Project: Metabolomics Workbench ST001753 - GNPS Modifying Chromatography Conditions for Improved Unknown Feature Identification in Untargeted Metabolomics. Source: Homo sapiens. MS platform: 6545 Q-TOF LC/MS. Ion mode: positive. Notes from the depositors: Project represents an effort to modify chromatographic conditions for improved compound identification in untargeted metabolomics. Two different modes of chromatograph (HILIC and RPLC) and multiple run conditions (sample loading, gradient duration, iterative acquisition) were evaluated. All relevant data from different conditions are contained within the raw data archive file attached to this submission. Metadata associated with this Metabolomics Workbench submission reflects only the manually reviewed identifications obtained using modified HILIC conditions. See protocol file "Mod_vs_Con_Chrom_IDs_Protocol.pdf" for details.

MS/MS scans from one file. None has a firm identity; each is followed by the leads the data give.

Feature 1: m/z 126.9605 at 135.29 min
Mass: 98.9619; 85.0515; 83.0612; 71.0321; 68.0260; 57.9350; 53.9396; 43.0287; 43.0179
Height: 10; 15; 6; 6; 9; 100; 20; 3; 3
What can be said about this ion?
Likely inorganic or metal-containing ion. Estimated probability 0.80.

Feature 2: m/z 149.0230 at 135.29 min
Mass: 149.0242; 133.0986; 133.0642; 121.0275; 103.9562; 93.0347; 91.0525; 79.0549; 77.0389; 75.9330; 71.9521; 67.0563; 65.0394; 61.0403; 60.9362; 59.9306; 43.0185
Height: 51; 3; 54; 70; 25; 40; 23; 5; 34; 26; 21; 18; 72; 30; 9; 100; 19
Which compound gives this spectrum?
Composition C8H5O3+; not identified further. A better scan would help confirm this. Some main peaks are unassigned, so the spectrum may be mixed.

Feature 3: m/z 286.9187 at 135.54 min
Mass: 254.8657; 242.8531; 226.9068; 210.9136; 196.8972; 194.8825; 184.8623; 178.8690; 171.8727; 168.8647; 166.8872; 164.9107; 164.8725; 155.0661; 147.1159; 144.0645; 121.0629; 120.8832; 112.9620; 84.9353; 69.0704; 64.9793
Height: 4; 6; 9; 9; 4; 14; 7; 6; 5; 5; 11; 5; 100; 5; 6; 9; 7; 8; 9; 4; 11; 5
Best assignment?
Likely inorganic or metal-containing ion. Estimated probability 0.65.

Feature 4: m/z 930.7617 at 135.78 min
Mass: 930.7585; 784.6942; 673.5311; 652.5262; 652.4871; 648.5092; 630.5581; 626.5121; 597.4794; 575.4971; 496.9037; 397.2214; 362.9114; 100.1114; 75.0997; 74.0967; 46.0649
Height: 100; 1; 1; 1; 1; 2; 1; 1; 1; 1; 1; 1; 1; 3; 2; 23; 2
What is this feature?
Fragments with one fitting formula: 74.0967 C4H12N+, 46.0649 C2H8N+. No confident formula. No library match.

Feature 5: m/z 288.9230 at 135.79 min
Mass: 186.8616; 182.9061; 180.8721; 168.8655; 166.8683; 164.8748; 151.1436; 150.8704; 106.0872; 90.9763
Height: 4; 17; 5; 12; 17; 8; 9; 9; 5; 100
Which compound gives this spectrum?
Likely inorganic or metal-containing ion. Estimated probability 0.65.

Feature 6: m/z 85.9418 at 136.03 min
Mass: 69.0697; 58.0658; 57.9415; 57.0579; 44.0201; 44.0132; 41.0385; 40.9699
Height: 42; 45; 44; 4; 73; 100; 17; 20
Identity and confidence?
No confident formula. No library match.

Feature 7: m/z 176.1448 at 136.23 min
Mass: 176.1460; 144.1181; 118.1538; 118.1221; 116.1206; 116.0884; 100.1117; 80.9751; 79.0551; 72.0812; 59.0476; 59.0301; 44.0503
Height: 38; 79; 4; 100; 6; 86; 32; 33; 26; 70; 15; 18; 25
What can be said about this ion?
Losses from the precursor: CH4O to 144.1181. Fragments with one fitting formula: 100.1117 C6H14N+. No confident formula. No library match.

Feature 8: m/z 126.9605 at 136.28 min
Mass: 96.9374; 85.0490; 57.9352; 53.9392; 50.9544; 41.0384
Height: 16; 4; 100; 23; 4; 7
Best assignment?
Likely inorganic or metal-containing ion. Estimated probability 0.80.

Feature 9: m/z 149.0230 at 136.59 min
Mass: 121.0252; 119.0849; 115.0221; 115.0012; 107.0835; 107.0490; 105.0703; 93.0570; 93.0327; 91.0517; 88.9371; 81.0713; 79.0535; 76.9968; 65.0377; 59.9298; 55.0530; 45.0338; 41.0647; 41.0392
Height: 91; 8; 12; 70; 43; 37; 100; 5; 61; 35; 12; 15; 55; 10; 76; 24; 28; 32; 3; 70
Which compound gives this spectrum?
Best ion formula, uncertain: C8H5O3+. Some main peaks are unassigned, so the spectrum may be mixed.

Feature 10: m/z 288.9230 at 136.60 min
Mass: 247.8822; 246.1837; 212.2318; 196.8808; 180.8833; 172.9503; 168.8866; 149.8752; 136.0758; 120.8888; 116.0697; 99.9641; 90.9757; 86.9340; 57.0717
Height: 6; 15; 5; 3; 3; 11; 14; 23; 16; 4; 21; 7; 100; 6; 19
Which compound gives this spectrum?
Likely inorganic or metal-containing ion. Estimated probability 0.65.

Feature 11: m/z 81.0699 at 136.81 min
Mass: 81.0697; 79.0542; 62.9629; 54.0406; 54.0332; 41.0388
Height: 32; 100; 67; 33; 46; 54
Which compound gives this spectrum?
Possibly a dimer of the ion at 41.0388. Fragments with one fitting formula: 79.0542 C6H7+, 41.0388 C3H5+. No confident formula. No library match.

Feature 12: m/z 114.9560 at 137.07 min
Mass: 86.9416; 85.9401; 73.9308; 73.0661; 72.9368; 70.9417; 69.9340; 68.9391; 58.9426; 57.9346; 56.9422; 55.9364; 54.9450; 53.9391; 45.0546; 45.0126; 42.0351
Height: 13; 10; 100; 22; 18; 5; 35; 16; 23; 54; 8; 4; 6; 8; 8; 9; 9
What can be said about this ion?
Likely inorganic or metal-containing ion. Estimated probability 0.80.

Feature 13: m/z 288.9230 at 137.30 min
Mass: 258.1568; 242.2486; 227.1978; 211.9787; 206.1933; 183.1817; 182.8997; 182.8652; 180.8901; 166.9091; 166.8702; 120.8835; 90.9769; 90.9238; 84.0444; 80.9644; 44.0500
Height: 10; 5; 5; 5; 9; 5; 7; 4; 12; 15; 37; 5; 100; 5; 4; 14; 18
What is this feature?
Likely inorganic or metal-containing ion. Estimated probability 0.65.

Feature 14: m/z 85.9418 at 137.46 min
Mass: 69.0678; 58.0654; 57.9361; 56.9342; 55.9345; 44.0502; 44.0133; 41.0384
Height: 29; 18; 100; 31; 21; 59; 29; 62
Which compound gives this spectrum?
No confident formula. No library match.

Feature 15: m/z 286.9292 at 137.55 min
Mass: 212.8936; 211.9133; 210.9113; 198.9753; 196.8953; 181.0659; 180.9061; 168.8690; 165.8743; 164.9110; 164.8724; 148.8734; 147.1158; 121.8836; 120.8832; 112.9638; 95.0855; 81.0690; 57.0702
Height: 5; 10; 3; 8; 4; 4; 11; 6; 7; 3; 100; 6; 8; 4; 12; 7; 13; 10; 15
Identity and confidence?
Likely inorganic or metal-containing ion. Estimated probability 0.65.

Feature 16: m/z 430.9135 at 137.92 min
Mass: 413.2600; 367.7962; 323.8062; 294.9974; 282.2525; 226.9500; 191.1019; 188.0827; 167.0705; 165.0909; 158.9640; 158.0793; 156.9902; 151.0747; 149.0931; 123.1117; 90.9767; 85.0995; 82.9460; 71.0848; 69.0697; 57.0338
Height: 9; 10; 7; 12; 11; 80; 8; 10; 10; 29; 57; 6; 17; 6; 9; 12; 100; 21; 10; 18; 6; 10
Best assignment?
Fragments with one fitting formula: 165.0909 C10H13O2+, 69.0697 C5H9+, 57.0338 C3H5O+. No confident formula. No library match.

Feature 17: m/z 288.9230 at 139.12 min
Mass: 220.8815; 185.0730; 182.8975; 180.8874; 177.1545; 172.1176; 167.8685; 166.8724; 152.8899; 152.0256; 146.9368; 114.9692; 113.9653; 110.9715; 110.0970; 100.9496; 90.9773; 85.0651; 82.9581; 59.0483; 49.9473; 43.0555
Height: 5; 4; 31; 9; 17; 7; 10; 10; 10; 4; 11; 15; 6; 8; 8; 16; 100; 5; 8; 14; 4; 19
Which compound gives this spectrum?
Likely inorganic or metal-containing ion. Estimated probability 0.65.

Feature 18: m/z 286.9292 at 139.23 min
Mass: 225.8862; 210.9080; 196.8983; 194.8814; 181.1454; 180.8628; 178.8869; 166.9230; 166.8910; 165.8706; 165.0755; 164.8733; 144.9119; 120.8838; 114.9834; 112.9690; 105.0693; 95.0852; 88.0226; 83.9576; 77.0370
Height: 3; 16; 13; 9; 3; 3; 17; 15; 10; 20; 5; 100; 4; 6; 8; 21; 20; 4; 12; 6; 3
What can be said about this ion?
Likely inorganic or metal-containing ion. Estimated probability 0.65.

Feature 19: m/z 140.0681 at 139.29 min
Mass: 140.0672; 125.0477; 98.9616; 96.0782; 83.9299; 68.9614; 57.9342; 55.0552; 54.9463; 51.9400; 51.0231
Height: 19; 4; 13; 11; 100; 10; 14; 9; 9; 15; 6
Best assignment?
Likely inorganic or metal-containing ion. Estimated probability 0.80.

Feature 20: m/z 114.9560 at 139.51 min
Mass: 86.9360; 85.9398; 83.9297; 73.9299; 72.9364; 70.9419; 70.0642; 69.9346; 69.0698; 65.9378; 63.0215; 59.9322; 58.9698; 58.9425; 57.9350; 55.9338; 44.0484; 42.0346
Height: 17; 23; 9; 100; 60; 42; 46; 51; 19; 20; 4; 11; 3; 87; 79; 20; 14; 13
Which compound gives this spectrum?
Likely inorganic or metal-containing ion. Estimated probability 0.80.

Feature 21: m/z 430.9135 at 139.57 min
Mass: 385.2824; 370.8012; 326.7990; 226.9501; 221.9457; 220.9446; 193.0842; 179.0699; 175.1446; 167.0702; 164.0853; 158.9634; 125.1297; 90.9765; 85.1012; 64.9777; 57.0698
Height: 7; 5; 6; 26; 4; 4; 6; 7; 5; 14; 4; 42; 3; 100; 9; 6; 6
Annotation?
Likely salt cluster ion: C6H6O12Na7+. Estimated probability 0.84.

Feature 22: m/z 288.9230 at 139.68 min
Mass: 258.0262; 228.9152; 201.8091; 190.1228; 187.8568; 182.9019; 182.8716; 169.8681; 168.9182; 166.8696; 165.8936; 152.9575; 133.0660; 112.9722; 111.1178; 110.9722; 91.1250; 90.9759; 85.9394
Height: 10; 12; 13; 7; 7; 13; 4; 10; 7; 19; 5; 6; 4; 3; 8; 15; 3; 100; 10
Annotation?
Likely inorganic or metal-containing ion. Estimated probability 0.65.
